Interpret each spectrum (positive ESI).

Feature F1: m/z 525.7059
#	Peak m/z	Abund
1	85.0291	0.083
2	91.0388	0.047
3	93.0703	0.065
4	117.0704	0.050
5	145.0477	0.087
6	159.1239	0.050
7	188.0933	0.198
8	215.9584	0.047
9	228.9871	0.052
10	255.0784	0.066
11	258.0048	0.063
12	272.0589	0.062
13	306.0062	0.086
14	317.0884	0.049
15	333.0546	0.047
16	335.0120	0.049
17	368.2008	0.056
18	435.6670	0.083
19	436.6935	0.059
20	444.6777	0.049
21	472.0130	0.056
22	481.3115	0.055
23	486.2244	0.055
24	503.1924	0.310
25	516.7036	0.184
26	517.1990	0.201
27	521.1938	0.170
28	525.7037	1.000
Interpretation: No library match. No confident formula. Fragments with one fitting formula: 117.0704 C9H9+, 93.0703 C7H9+, 91.0388 C3H7O3+, 85.0291 C4H5O2+. Retention 7.4 min.

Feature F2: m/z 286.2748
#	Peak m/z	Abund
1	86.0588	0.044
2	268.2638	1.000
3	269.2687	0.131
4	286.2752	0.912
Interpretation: Ion C17H36NO2+, likely [M+H]+ of C17H35NO2; structure open. A better scan would help confirm this. (p = 0.71). Retention 7.2 min.
Assigned peaks: 286.2752 precursor | 268.2638 C17H34NO+ | 86.0588 C4H8NO+

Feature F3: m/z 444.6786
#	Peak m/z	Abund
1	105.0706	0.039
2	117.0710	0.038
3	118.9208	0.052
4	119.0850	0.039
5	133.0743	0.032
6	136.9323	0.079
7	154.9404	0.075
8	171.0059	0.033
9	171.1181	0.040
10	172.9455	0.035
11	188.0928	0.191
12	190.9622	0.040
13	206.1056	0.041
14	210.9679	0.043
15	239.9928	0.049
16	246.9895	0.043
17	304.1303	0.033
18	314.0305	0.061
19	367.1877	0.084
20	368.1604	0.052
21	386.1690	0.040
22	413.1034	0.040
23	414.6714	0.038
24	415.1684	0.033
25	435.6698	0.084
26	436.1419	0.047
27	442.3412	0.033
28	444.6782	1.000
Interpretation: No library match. No confident formula. Fragments with one fitting formula: 117.0710 C9H9+, 105.0706 C8H9+. Retention 7.6 min.

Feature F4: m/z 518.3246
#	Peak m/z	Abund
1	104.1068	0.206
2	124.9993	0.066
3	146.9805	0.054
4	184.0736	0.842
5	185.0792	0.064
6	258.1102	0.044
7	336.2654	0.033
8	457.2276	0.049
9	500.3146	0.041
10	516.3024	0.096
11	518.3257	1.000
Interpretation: Ion C26H49NO7P+, likely [M+H]+ of C26H48NO7P; structure open. (p = 0.85). Retention 7.6 min.
Assigned peaks: 518.3257 precursor | 500.3146 C26H47NO6P+ | 184.0736 C5H15NO4P+ | 124.9993 C2H6O4P+ | 104.1068 C5H14NO+

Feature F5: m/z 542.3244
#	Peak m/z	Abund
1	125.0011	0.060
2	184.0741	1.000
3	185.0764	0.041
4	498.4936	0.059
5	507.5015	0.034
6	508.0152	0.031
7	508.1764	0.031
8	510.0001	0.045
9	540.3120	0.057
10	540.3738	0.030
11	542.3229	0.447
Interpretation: Ion C28H49NO7P+, likely [M+H]+ of C28H48NO7P; structure open. (p = 0.76). Retention 7.5 min.
Assigned peaks: 542.3229 precursor | 125.0011 C2H6O4P+

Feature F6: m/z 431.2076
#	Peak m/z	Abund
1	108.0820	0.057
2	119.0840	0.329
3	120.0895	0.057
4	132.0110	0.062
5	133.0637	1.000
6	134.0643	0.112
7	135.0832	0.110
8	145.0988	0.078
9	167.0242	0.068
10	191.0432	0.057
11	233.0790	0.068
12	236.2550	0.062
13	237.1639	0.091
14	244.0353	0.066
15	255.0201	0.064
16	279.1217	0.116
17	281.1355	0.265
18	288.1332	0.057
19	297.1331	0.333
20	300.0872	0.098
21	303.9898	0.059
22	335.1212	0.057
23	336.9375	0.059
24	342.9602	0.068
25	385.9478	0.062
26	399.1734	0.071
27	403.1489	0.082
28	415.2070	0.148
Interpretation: Ion formula probably C24H31O7+. (p = 0.80). Retention 7.2 min.
Assigned peaks: 297.1331 C15H21O6+ | 279.1217 C15H19O5+ | 237.1639 C18H21+ | 233.0790 C13H13O4+ | 133.0637 C9H9O+

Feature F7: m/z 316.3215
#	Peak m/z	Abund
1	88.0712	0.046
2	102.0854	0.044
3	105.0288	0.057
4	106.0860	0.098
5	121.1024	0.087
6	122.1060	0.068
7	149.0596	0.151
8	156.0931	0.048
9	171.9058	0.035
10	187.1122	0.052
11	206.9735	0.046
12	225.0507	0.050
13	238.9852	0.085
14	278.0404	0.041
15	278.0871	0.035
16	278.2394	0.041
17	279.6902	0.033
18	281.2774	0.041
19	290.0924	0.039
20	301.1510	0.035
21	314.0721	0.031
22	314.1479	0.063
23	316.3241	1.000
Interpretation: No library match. No confident formula. Fragments with one fitting formula: 106.0860 C4H12NO2+. Retention 7.4 min.

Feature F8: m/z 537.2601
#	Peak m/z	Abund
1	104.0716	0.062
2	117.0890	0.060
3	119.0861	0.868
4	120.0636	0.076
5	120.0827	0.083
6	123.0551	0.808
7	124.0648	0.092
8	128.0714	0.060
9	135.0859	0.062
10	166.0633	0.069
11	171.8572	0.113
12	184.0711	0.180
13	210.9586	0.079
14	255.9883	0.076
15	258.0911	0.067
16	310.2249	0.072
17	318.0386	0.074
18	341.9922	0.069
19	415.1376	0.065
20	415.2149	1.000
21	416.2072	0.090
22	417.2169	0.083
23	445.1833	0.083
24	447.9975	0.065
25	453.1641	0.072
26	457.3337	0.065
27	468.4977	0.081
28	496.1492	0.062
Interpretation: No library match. No confident formula. Fragments with one fitting formula: 128.0714 C6H10NO2+, 119.0861 C9H11+, 104.0716 C4H10NO2+. Retention 7.3 min.

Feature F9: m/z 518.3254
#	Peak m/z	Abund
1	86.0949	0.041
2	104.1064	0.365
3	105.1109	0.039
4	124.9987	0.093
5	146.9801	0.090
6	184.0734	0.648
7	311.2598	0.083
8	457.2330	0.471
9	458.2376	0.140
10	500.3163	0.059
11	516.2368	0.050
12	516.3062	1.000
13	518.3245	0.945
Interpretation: Ion C26H49NO7P+, likely [M+H]+ of C26H48NO7P; structure open. Retention 7.7 min.

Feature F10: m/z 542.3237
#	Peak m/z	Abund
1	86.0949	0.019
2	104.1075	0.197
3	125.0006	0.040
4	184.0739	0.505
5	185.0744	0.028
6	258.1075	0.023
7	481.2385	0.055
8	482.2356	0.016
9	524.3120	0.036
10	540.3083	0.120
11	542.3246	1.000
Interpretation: Probably LPC 20:5, C28H48NO7P, as [M+H]+. (p = 0.81). Retention 7.6 min.
Assigned peaks: 542.3246 precursor | 524.3120 C28H47NO6P+ | 184.0739 C5H15NO4P+ | 125.0006 C2H6O4P+ | 104.1075 C5H14NO+

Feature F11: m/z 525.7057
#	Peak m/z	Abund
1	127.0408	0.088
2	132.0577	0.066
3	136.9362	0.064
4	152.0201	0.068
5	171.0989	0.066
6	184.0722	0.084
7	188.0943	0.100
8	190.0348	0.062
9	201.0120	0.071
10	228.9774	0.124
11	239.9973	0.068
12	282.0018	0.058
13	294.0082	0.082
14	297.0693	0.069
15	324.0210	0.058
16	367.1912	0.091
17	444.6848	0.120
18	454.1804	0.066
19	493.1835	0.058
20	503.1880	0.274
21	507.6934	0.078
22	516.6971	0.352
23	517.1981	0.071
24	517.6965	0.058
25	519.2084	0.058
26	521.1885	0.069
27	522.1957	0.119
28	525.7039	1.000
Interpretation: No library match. No confident formula. Neutral losses: H2O to 507.6934. Retention 7.5 min.

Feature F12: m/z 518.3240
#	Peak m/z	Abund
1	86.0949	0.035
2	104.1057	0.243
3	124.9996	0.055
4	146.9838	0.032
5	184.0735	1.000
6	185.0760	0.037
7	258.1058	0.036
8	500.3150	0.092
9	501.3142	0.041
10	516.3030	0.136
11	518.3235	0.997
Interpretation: Ion C26H49NO7P+, likely [M+H]+ of C26H48NO7P; structure open. Likely class: Glycerophospholipids. (p = 0.86). Retention 7.6 min.
Assigned peaks: 518.3235 precursor | 500.3150 C26H47NO6P+ | 184.0735 C5H15NO4P+ | 124.9996 C2H6O4P+ | 104.1057 C5H14NO+

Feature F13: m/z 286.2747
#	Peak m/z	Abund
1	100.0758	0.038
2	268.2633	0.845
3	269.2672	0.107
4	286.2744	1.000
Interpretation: Ion C17H36NO2+, likely [M+H]+ of C17H35NO2; structure open. A better scan would help confirm this. (p = 0.71). Retention 7.2 min.
Assigned peaks: 286.2744 precursor | 268.2633 C17H34NO+ | 100.0758 C5H10NO+

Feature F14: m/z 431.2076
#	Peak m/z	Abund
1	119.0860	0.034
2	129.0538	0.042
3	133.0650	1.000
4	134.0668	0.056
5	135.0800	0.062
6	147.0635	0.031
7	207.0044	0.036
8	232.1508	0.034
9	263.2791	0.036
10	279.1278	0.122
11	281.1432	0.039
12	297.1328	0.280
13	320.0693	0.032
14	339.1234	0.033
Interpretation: Ion formula probably C24H31O7+. A better scan would help confirm this. (p = 0.73). Retention 7.2 min.
Assigned peaks: 297.1328 C15H21O6+ | 135.0800 C9H11O+ | 133.0650 C9H9O+ | 129.0538 C6H9O3+

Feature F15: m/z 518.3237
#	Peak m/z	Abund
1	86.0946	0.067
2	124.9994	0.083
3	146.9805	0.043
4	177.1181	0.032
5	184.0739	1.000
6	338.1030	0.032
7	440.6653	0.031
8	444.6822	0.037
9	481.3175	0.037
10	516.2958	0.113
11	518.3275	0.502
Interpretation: Ion C26H49NO7P+, likely [M+H]+ of C26H48NO7P; structure open. A better scan would help confirm this. (p = 0.79). Retention 7.5 min.
Assigned peaks: 518.3275 precursor | 124.9994 C2H6O4P+

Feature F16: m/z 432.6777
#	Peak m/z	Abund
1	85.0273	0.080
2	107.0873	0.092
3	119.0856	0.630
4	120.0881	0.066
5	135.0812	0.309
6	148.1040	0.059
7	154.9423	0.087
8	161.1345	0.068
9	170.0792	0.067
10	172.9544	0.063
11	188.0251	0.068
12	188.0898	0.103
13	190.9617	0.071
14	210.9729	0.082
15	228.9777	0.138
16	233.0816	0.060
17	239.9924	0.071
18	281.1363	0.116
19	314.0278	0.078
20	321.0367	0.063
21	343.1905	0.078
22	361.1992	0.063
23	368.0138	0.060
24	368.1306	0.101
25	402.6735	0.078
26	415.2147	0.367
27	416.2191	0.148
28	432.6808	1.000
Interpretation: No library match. No confident formula. Fragments with one fitting formula: 135.0812 C9H11O+, 119.0856 C9H11+. Retention 7.6 min.

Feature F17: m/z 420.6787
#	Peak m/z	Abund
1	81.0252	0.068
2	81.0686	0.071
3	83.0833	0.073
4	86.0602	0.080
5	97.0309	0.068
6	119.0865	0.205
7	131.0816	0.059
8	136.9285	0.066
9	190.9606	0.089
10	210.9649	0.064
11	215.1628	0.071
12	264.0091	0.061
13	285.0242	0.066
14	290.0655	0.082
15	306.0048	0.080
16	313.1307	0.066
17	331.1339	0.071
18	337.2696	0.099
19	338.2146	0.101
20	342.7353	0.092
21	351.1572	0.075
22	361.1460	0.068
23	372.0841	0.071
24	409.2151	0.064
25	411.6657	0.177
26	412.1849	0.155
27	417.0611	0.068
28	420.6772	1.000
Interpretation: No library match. No confident formula. Fragments with one fitting formula: 119.0865 C9H11+, 86.0602 C4H8NO+. Retention 7.5 min.

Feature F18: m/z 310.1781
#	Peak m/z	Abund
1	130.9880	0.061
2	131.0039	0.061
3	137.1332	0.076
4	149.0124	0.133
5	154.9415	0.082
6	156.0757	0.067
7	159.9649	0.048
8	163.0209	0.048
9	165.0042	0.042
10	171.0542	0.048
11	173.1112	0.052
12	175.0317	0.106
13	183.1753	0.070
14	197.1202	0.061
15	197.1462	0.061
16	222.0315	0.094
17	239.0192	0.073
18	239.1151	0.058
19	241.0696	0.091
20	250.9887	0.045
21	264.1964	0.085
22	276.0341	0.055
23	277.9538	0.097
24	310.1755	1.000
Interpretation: Ion formula probably C18H25NNaO2+. This ion alone may not settle the call. Retention 7.5 min.

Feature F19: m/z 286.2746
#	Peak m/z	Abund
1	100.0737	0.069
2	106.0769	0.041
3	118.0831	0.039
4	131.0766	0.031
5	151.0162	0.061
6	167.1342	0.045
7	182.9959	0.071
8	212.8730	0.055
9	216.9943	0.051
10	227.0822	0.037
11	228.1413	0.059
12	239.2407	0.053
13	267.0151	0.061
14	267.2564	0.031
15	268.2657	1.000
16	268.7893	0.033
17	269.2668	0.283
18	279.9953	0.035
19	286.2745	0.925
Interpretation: Ion C17H36NO2+, likely [M+H]+ of C17H35NO2; structure open. (p = 0.80). Retention 7.2 min.
Assigned peaks: 286.2745 precursor | 268.2657 C17H34NO+

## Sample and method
Sample origin: Mus musculus
MS platform: Bruker impact HD (Q-TOF)
Preparation in this study: Untargeted LC-MS/MS on a Bruker impact HD Q-TOF of extracts from maternal and fetal tissues, serum, urine, feces and cecal content.
Time: embryonic day 17.5
Material: fetal liver
Title: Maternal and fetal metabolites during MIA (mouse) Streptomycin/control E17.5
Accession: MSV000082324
